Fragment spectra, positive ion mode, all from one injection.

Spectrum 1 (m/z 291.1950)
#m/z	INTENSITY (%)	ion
291.196	33	precursor
273.185	51	C18H25O2+
251.094	20
246.185	78
215.144	38	C15H19O+
173.133	22	C13H17+
147.117	100	C11H15+
145.101	38	C11H13+
137.096	47	C9H13O+
135.081	51	C9H11O+
133.101	35	C10H13+
123.081	20	C8H11O+
119.086	24	C9H11+
109.101	32	C8H13+
107.086	21	C8H11+
107.049	33	C7H7O+
105.070	23	C8H9+
99.044	78	C5H7O2+
Assignment: C18H27O3+; most likely C18H26O3 as [M+H]+. No structure assigned. Estimated probability 0.80. RT = 2.6 min

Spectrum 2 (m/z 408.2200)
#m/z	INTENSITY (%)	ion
373.186	89	C18H29O8+
251.126	25
245.138	67	C12H21O5+
231.123	35	C11H19O5+
227.128	49	C12H19O4+
217.107	30	C10H17O5+
213.112	100	C11H17O4+
203.092	23	C9H15O5+
199.097	38	C10H15O4+
189.113	30	C9H17O4+
187.112	19	C13H15O+
175.097	29	C8H15O4+
143.070	42	C7H11O3+
125.096	32	C8H13O+
111.081	26	C7H11O+
107.049	39	C7H7O+
105.070	22	C8H9+
83.086	28	C6H11+
Assignment: C18H34NO9+; most likely C18H30O9 as [M+NH4]+. No structure assigned. Estimated probability 0.79. RT = 2.6 min

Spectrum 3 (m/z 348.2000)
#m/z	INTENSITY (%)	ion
314.168	19
313.164	100	C16H25O6+
301.118	33
295.154	44	C16H23O5+
283.108	58
255.113	49
241.097	51
189.112	70	C9H17O4+
173.060	50	C11H9O2+
171.102	19	C9H15O3+
157.086	18	C8H13O3+
125.096	52	C8H13O+
125.060	50	C7H9O2+
107.086	19	C8H11+
107.049	55	C7H7O+
97.101	32	C7H13+
97.065	27	C6H9O+
81.070	20	C6H9+
Assignment: C16H30NO7+; most likely C16H26O7 as [M+NH4]+. No structure assigned. Estimated probability 0.80. RT = 2.7 min.
Chance of each structure for C16H26O7 [M+NH4]+: O=C(O)CCCCCCCC(=O)OC(=O)CCCCCC(=O)O (in silico): 0.11; other: 0.89

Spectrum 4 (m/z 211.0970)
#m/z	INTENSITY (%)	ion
150.063	11
149.060	100	C9H9O2+
135.117	2
133.101	2
107.086	3
106.037	4
105.034	58	C7H5O+
95.049	3
83.049	2
71.050	2
Assignment: Tentatively 2-(2-Hydroxyethoxy)ethyl benzoate, O=C(OCCOCCO)c1ccccc1 or a related isomer (C11H14O4, [M+H]+). Estimated probability 0.52. RT = 2.7 min.
Chance of each structure for C11H14O4 [M+H]+: 2-(2-Hydroxyethoxy)ethyl benzoate, O=C(OCCOCCO)c1ccccc1: 0.44; other: 0.56

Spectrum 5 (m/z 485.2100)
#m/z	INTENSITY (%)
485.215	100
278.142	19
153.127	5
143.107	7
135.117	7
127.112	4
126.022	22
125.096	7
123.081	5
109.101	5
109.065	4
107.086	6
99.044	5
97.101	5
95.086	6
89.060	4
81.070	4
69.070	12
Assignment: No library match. Formula: undetermined. Small ions: 135.117 C10H15+, 109.101 C8H13+, 107.086 C8H11+, 97.101 C7H13+, 95.086 C7H11+, 89.060 C4H9O2+, 81.070 C6H9+, 69.070 C5H9+. Often a marker: 89.060 (polyethylene glycol unit); isomers are possible. RT = 2.7 min

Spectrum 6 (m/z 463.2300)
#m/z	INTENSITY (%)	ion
349.180	17	C23H25O3+
307.169	20
283.169	11	C19H23O2+
245.138	14	C12H21O5+
227.127	11	C12H19O4+
213.129	11	C15H17O+
189.128	14	C13H17O+
187.112	29	C13H15O+
173.096	16	C12H13O+
173.060	25	C11H9O2+
147.081	17	C10H11O+
133.065	18	C9H9O+
131.049	31	C9H7O+
126.022	30
125.096	13	C8H13O+
107.086	12	C8H11+
107.049	100	C7H7O+
81.070	13	C6H9+
Assignment: Tentatively OCC1OC(OC(CCCCc2ccc(O)cc2)CCc2ccc(O)cc2)C(O)C(O)C1O or a related isomer (C25H34O8, [M+H]+). Estimated probability 0.65. RT = 2.7 min

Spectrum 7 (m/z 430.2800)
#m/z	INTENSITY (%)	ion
349.201	31	C20H29O5+
287.149	55	C14H23O6+
209.117	29	C12H17O3+
189.112	55	C9H17O4+
183.102	41	C10H15O3+
165.091	47	C10H13O2+
151.075	32	C9H11O2+
127.076	40	C7H11O2+
125.096	100	C8H13O+
123.081	54	C8H11O+
109.065	55	C7H9O+
107.086	40	C8H11+
99.044	86	C5H7O2+
97.101	58	C7H13+
95.086	46	C7H11+
95.049	29	C6H7O+
93.070	31	C7H9+
81.070	46	C6H9+
Assignment: C22H40NO7+; most likely C22H36O7 as [M+NH4]+. No structure assigned. Estimated probability 0.88. RT = 2.7 min

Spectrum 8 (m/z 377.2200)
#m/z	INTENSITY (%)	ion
359.208	20	C18H31O7+
343.175	22	C17H27O7+
245.139	100	C12H21O5+
227.128	36	C12H19O4+
189.112	55	C9H17O4+
153.091	18	C9H13O2+
143.070	25	C7H11O3+
125.096	63	C8H13O+
115.076	21	C6H11O2+
107.086	27	C8H11+
99.044	28	C5H7O2+
97.101	35	C7H13+
97.065	18	C6H9O+
95.086	19	C7H11+
83.086	18	C6H11+
71.050	18	C4H7O+
69.070	28	C5H9+
59.050	61	C3H7O+
Assignment: Ion formula probably C18H33O8+. Estimated probability 0.71. RT = 2.7 min

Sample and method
Source: Homo sapiens
MS platform: Q Exactive
Sample metadata: method: C18 reverse phase, positive ESI, Q Exactive; time: day 3; material: feces; extract: ethanol-water (9:1)
